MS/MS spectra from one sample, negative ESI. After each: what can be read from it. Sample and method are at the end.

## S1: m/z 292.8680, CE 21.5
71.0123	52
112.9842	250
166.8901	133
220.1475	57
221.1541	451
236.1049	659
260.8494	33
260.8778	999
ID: Reads as inorganic or metal-containing ion. Estimated probability 0.80. The spectrum may be mixed. Retention 1773 s.

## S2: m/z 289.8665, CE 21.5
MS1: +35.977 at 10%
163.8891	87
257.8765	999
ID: Reads as inorganic or metal-containing ion. This scan alone may not settle the call. Estimated probability 0.78. Retention 1773 s.

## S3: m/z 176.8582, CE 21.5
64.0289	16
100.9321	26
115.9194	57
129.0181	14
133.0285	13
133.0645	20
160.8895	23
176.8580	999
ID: Reads as inorganic or metal-containing ion. This scan alone may not settle the call. Estimated probability 0.78. Retention 1773 s.

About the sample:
Source: Solanum lycopersicum
Mass spectrometer: Thermo Q Exactive Plus Orbitrap
Run details: material: roots; extract: isopropanol/chloroform/methanol lipid extraction; method: C30 reversed phase, negative mode; treatment: control (no waterlogging); strain: Moneymaker; chromatography: Reversed phase; Thermo Accucore C30 (150 x 2.1mm,2.6um)
Study: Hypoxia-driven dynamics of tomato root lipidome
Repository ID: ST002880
